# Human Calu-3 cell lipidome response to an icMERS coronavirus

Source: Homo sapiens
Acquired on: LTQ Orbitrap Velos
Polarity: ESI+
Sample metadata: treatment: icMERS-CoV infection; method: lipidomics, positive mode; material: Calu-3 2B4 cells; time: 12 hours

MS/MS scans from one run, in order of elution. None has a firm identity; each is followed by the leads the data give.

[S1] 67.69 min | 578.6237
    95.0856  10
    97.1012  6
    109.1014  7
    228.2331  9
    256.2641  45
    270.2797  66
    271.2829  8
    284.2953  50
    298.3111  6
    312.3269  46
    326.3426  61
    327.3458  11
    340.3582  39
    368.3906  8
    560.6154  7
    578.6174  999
Neutral losses: H2O to 560.6154. Ranked ion formulas (unconfirmed): C39H80NO+ (91% of fragment height). Top candidate: [M+H]+ of C39H79NO. If C39H80NO+: fragments: 560.6154 C39H78N+, 368.3906 C24H50NO+, 340.3582 C22H46NO+, 326.3426 C21H44NO+, 312.3269 C20H42NO+, 298.3111 C19H40NO+, 284.2953 C18H38NO+, 270.2797 C17H36NO+, 256.2641 C16H34NO+, 228.2331 C14H30NO+, 109.1014 C8H13+, 97.1012 C7H13+, 95.0856 C7H11+. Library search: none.

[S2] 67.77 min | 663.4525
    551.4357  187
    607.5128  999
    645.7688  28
Ion formula C42H64O4P+; adduct and structure open. This scan alone may not settle the call. Much of the strong signal is not assigned to this ion.

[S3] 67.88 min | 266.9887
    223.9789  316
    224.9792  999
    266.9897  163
Likely inorganic or metal-containing ion. Confidence 0.80.

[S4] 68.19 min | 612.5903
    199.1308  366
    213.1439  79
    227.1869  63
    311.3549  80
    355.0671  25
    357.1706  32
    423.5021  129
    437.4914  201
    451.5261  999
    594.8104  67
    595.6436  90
Ion C38H78NO4+, likely [M+NH4]+ of C38H74O4; structure open. Confidence 0.76.
Candidates for C38H74O4 [M+NH4]+, with the chance of each: Glycol distearate, CCCCCCCCCCCCCCCCCC(=O)OCCOC(=O)CCCCCCCCCCCCCCCCC: 0.30; 12-hexacosoxy-12-oxododecanoic acid, CCCCCCCCCCCCCCCCCCCCCCCCCCOC(=O)CCCCCCCCCCC(=O)O: 0.04; ethyl 12-octadecanoyloxyoctadecanoate, CCCCCCCCCCCCCCCCCC(=O)OC(CCCCCC)CCCCCCCCCCC(=O)OCC: 0.04; 2-(16-methylheptadecanoyloxy)ethyl 16-methylheptadecanoate, CC(C)CCCCCCCCCCCCCCC(=O)OCCOC(=O)CCCCCCCCCCCCCCC(C)C: 0.04; 6-(hexadecanoyloxy)hexyl hexadecanoate, CCCCCCCCCCCCCCCC(=O)OCCCCCCOC(=O)CCCCCCCCCCCCCCC: 0.03; other: 0.55
Fragment ions: m/z 451.5261 C32H67+

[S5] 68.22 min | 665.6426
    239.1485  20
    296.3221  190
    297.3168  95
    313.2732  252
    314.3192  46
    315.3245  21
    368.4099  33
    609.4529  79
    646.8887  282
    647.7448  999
Best ion formula, uncertain: C43H85O4+. This scan alone may not settle the call. Much of the strong signal is not assigned to this ion.

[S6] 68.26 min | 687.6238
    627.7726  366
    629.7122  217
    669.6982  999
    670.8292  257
Likely inorganic or metal-containing ion. Confidence 0.65.

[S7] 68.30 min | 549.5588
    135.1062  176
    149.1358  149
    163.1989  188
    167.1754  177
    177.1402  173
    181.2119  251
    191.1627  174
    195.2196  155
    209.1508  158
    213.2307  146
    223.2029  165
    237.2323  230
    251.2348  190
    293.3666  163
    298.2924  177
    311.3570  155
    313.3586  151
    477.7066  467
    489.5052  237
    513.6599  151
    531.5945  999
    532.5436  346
Best ion formula, uncertain: C37H73O2+. This scan alone may not settle the call.

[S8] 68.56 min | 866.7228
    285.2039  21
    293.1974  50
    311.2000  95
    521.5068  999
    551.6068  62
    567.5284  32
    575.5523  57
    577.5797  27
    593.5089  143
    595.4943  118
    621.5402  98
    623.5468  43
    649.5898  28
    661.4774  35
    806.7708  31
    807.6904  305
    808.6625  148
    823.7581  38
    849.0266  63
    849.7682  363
Best ion formula, uncertain: C55H96NO6+.
Fragment ions: m/z 807.6904 C53H91O5+ (C2H5NO lost); m/z 595.4943 C36H67O6+; m/z 521.5068 C38H65+; m/z 311.2000 C21H27O2+; m/z 293.1974 C14H29O6+

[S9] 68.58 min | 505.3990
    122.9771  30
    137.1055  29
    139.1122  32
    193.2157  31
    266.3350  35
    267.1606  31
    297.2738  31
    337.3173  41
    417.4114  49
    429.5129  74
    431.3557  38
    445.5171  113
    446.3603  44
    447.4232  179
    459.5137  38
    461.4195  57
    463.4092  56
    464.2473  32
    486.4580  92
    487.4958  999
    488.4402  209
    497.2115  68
Best ion formula, uncertain: C30H53N2O4+. This scan alone may not settle the call.

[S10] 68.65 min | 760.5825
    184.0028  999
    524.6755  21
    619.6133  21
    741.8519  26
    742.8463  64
Ion formula C42H83NO8P+; adduct and structure open.

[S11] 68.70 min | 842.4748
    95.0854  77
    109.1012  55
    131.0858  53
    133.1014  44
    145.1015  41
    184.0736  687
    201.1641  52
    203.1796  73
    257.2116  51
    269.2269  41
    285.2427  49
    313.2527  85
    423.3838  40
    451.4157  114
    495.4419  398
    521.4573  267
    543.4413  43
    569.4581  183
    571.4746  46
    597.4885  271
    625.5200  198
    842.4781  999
By mass alone: 145.1015 C11H13+, 133.1014 C10H13+, 131.0858 C10H11+, 109.1012 C8H13+, 95.0854 C7H11+. No confident formula. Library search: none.

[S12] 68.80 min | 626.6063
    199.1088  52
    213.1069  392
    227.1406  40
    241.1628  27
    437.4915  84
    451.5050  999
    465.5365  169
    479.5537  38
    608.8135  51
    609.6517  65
Best ion formula, uncertain: C39H80NO4+. This scan alone may not settle the call.

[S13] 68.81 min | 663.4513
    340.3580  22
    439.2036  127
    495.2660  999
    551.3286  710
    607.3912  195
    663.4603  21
[M+H]+ of C42H63O4P; probably Tris(2,4-di-tert-butylphenyl)phosphate, CC(C)(C)c1ccc(OP(=O)(Oc2ccc(C(C)(C)C)cc2C(C)(C)C)Oc2ccc(C(C)(C)C)cc2C(C)(C)C)c(C(C)(C)C)c1 or a near isomer. Class: Organic phosphoric acids and derivatives. Confidence 0.75.
Candidates for C42H63O4P [M+H]+, with the chance of each: Tris(2,4-di-tert-butylphenyl)phosphate, CC(C)(C)c1ccc(OP(=O)(Oc2ccc(C(C)(C)C)cc2C(C)(C)C)Oc2ccc(C(C)(C)C)cc2C(C)(C)C)c(C(C)(C)C)c1: 0.40; tris(3,5-ditert-butylphenyl) phosphate, CC(C)(C)c1cc(OP(=O)(Oc2cc(C(C)(C)C)cc(C(C)(C)C)c2)Oc2cc(C(C)(C)C)cc(C(C)(C)C)c2)cc(C(C)(C)C)c1: 0.04; other: 0.56
Fragment ions: m/z 663.4603 precursor; m/z 607.3912 C38H56O4P+ (C4H8 lost); m/z 551.3286 C34H48O4P+; m/z 495.2660 C30H40O4P+; m/z 439.2036 C26H32O4P+

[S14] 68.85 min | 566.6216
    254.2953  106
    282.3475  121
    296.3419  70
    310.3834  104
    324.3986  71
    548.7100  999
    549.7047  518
Ion formula C38H80NO+; adduct and structure open. This scan alone may not settle the call.

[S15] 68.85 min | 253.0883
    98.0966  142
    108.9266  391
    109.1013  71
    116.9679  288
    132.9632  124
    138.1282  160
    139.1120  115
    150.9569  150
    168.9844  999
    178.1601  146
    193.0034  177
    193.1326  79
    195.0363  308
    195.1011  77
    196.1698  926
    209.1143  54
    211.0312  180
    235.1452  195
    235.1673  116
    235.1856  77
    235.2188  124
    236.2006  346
By mass alone: 139.1120 C9H15O+, 109.1013 C8H13+. No confident formula. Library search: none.

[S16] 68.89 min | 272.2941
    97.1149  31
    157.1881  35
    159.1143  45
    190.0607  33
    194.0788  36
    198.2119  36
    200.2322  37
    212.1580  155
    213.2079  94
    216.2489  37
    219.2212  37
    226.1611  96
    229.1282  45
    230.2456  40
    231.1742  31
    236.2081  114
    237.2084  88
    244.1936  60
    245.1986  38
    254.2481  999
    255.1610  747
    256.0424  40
Ion formula C17H38NO+; adduct and structure open. This scan alone may not settle the call. Much of the strong signal is not assigned to this ion.

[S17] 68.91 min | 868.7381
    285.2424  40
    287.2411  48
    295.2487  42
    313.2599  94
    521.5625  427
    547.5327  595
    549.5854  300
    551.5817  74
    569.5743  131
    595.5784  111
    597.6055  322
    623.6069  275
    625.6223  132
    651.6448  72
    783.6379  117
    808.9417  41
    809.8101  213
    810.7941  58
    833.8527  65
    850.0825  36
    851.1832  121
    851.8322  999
Best ion formula, uncertain: C55H98NO6+. This scan alone may not settle the call.

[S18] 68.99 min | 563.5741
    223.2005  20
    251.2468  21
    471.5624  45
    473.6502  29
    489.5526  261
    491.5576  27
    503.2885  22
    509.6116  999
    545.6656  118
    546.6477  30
Likely inorganic or metal-containing ion. This scan alone may not settle the call. Confidence 0.78.

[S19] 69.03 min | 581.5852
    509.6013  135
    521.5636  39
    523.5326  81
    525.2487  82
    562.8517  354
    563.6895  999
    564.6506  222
Likely inorganic or metal-containing ion. Confidence 0.65.

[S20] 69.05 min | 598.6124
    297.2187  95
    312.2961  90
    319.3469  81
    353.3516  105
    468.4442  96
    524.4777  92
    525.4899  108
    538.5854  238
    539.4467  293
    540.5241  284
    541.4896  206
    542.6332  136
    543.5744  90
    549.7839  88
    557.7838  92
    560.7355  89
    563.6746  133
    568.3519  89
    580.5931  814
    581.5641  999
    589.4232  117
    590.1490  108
Best ion formula, uncertain: C38H80NO3+. This scan alone may not settle the call.

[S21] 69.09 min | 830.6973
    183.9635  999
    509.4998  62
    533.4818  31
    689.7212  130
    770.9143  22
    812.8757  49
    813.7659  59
Likely the lipid PC O-40:1 (C48H96NO7P, [M+H]+). This scan alone may not settle the call. Confidence 0.79.
Fragment ions: m/z 183.9635 C2H3NO7P+

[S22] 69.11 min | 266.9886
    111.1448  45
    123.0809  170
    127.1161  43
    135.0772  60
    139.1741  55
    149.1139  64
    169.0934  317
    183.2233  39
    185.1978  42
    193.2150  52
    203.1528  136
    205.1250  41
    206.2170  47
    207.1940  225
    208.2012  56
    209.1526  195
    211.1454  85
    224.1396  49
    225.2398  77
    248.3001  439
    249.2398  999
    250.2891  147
Likely inorganic or metal-containing ion. This scan alone may not settle the call. Confidence 0.78.
